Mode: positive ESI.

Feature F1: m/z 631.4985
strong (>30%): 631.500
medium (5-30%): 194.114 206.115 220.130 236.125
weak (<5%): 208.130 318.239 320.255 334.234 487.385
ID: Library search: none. No formula scored well. Retention time: 1533 s.

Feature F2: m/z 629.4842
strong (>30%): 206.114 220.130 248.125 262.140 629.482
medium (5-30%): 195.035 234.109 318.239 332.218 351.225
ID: Likely formula C36H66N2O5 ([M+Na]+, ion C36H66N2NaO5+). Retention time: 1536 s.
Annotated peaks: 206.114 C10H17NNaO2+ | 220.130 C11H19NNaO2+ | 234.109 C11H17NNaO3+ | 248.125 C12H19NNaO3+ | 262.140 C13H21NNaO3+ | 318.239 C18H33NNaO2+ | 332.218 C18H31NNaO3+ | 629.482 C36H66N2NaO5+ (precursor)

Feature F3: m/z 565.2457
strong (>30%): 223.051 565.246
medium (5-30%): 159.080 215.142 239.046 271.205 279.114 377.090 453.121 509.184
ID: Tentative composition C29H43O7P2+. Retention time: 1604 s.
Annotated peaks: 159.080 C11H11O+ | 215.142 C15H19O+ | 223.051 C11H12O3P+ | 239.046 C11H12O4P+ | 271.205 C19H27O+ | 279.114 C15H20O3P+ | 377.090 C15H23O7P2+ | 453.121 C21H27O7P2+ | 509.184 C25H35O7P2+ loss of C4H8 | 565.246 C29H43O7P2+ (precursor)

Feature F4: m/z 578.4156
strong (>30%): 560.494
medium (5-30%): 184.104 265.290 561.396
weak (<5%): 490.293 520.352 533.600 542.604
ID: The ion is C30H61NO7P+. A better scan would help confirm this. Much of the strong signal is not assigned to this ion. Retention time: 1717 s.

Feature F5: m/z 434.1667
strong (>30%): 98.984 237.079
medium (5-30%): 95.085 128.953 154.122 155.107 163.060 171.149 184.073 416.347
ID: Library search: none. Formula candidates: C18H29ClN3O7+ (70% of fragment height). Fragments with one fitting formula: 171.149 C9H19N2O+, 155.107 C9H15O2+, 154.122 C9H16NO+, 95.085 C7H11+. Retention time: 1737 s.

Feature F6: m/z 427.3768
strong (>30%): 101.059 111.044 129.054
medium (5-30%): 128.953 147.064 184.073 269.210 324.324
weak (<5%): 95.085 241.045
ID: Likely formula C26H50O4 ([M+H]+, ion C26H51O4+). Retention time: 1741 s.
Annotated peaks: 95.085 C7H11+ | 101.059 C5H9O2+ | 111.044 C6H7O2+ | 129.054 C6H9O3+ | 147.064 C6H11O4+ | 269.210 C16H29O3+
Chance of each structure for C26H50O4 [M+H]+: bis(8-methylnonyl) hexanedioate, CC(C)CCCCCCCOC(=O)CCCCC(=O)OCCCCCCCC(C)C 21% | didecyl hexanedioate, CCCCCCCCCCOC(=O)CCCCC(=O)OCCCCCCCCCC 8% | bis(5-methyl-2-propan-2-ylhexyl) hexanedioate, CC(C)CCC(COC(=O)CCCCC(=O)OCC(CCC(C)C)C(C)C)C(C)C 3% | not listed 68%

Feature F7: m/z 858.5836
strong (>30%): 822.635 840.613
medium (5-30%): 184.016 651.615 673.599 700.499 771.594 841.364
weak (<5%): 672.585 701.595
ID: Tentative composition C46H85NO11P+. A better scan would help confirm this. Retention time: 1804 s.

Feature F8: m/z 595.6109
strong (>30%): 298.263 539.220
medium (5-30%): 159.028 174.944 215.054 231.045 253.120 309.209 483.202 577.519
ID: Tentative composition C38H79N2O2+. Retention time: 1945 s.

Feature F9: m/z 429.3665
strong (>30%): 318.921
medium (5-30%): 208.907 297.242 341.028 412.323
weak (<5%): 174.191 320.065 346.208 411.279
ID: Tentative composition C24H49N2O4+. This ion alone may not settle the call. Much of the strong signal is not assigned to this ion. Retention time: 1979 s.

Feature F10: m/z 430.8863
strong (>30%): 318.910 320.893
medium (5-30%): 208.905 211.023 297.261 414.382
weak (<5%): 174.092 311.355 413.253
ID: Likely inorganic or metal-containing ion. A better scan would help confirm this. Retention time: 2041 s.

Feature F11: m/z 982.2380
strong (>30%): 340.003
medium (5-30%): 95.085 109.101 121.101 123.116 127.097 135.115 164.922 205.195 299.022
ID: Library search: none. No formula scored well. Fragments with one fitting formula: 127.097 C5H11N4+, 123.116 C9H15+, 121.101 C9H13+, 109.101 C8H13+, 95.085 C7H11+. Retention time: 2041 s.

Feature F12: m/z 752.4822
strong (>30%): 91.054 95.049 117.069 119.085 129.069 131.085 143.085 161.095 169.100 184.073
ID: Tentative composition C41H71NO9P+. Retention time: 2089 s.
Annotated peaks: 91.054 C7H7+ | 95.049 C6H7O+ | 117.069 C9H9+ | 119.085 C9H11+ | 129.069 C10H9+ | 131.085 C10H11+ | 143.085 C11H11+ | 161.095 C11H13O+ | 169.100 C13H13+ | 184.073 C5H15NO4P+

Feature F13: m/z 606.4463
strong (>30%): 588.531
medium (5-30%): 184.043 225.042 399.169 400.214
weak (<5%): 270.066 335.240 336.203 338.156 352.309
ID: The ion is C32H65NO7P+. A better scan would help confirm this. Much of the strong signal is not assigned to this ion. Retention time: 2108 s.

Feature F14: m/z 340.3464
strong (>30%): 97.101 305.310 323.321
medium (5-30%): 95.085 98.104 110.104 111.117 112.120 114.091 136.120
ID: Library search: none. No formula scored well. Neutral losses: NH3 to 323.321, H2O + NH3 to 305.310. Fragments with one fitting formula: 114.091 C6H12NO+, 111.117 C8H15+, 97.101 C7H13+, 95.085 C7H11+. Retention time: 2213 s.

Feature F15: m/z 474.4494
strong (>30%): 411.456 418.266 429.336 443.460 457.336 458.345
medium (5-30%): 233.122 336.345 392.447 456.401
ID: Tentative composition C28H60NO4+. Much of the strong signal is not assigned to this ion. Retention time: 2229 s.

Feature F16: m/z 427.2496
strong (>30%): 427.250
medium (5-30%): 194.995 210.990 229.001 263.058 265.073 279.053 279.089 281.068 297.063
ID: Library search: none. No formula scored well. Retention time: 2250 s.

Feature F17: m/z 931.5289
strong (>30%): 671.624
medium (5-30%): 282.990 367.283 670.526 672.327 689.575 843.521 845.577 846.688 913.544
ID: Tentative composition C51H80O13P+. A better scan would help confirm this. Much of the strong signal is not assigned to this ion. Retention time: 2284 s.

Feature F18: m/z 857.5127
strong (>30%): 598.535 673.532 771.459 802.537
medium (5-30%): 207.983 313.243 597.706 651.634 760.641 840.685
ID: Tentative composition C45H78O13P+. A better scan would help confirm this. Retention time: 2387 s.

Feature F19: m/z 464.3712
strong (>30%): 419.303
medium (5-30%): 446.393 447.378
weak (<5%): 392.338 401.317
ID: The ion is C28H50NO4+. A better scan would help confirm this. Retention time: 2394 s.

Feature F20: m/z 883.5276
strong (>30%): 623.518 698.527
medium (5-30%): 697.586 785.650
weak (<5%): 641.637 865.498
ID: The ion is C47H80O13P+. A better scan would help confirm this. Retention time: 2411 s.

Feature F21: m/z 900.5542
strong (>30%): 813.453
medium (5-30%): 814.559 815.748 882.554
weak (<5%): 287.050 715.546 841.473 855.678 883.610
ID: Likely the lipid PI 38:6 (C47H79O13P, [M+NH4]+). This ion alone may not settle the call. Retention time: 2461 s.
Annotated peaks: 813.453 C42H70O13P+ loss of C5H13N | 814.559 C44H81NO10P+ loss of C3H2O3

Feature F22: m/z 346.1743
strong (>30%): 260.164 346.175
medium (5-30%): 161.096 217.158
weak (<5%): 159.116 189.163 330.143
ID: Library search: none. Formula candidates: C18H24N3O4+ (96% of fragment height). If right, neutral C18H23N3O4, [M+H]+. If C18H24N3O4+: main product ions: 330.143 C17H20N3O4+, 260.164 C16H22NO2+, 217.158 C15H21O+, 161.096 C11H13O+, 159.116 C12H15+. Retention time: 2482 s.

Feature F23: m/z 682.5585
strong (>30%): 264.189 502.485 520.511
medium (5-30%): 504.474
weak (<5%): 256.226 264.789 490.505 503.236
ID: Tentative composition C40H76NO7+. A better scan would help confirm this. Retention time: 2526 s.

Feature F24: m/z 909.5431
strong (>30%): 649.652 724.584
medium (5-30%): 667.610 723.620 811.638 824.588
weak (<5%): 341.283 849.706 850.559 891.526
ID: Tentative composition C49H82O13P+. A better scan would help confirm this. Retention time: 2544 s.

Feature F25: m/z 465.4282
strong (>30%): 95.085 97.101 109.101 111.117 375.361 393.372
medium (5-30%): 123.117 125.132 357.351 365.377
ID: Tentative composition C30H57O3+. Retention time: 2617 s.
Annotated peaks: 95.085 C7H11+ | 97.101 C7H13+ | 109.101 C8H13+ | 111.117 C8H15+ | 123.117 C9H15+ | 125.132 C9H17+ | 365.377 C25H49O+ | 375.361 C26H47O+ loss of C4H10O2 | 393.372 C26H49O2+ loss of C4H8O

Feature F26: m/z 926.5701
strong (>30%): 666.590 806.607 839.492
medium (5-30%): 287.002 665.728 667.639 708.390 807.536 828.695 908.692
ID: Tentative composition C49H85NO13P+. Retention time: 2641 s.
Annotated peaks: 287.002 C10H7O10+ | 666.590 C41H81NO3P+ | 667.639 C46H83O2+ | 807.536 C42H80O12P+ | 839.492 C44H74NO12P+•

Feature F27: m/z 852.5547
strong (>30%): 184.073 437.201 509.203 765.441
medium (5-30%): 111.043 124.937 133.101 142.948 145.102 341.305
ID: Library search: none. No formula scored well. Fragments with one fitting formula: 133.101 C10H13+. Retention time: 2687 s.

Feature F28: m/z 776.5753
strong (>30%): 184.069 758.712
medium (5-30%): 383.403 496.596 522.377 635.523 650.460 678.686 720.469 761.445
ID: Tentative composition C42H83NO9P+. Retention time: 2731 s.

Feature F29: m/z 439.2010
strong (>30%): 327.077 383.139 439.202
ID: Likely formula C26H31O4P ([M+H]+, ion C26H32O4P+). Retention time: 2751 s.
Annotated peaks: 327.077 C18H16O4P+ | 383.139 C22H24O4P+ loss of C4H8 | 439.202 C26H32O4P+ (precursor)
Chance of each structure for C26H31O4P [M+H]+: bis(4-tert-butylphenyl) phenyl phosphate, CC(C)(C)c1ccc(OP(=O)(Oc2ccccc2)Oc2ccc(C(C)(C)C)cc2)cc1 30% | bis(2-tert-butylphenyl) phenyl phosphate, CC(C)(C)c1ccccc1OP(=O)(Oc1ccccc1)Oc1ccccc1C(C)(C)C 12% | (2,4-ditert-butylphenyl) diphenyl phosphate, CC(C)(C)c1ccc(OP(=O)(Oc2ccccc2)Oc2ccccc2)c(C(C)(C)C)c1 3% | not listed 55%

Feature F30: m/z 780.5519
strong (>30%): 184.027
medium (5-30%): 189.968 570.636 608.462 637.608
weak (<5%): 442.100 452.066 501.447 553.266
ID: Tentatively the lipid PC 36:5 (C44H79NO8P, [M]+). Retention time: 2839 s.
Annotated peaks: 184.027 C8H9O3P+• | 608.462 C32H67NO7P+

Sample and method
Species: Mus musculus
Mass spectrometer: LTQ Orbitrap Velos
Sample metadata: extract: MPLEx chloroform/methanol, lipid phase; material: brain cortex; method: LC-MS/MS lipidomics, positive mode, C18 150 mm; treatment: wild-type West Nile virus; strain: C57BL/6J; time: 6 days
Project: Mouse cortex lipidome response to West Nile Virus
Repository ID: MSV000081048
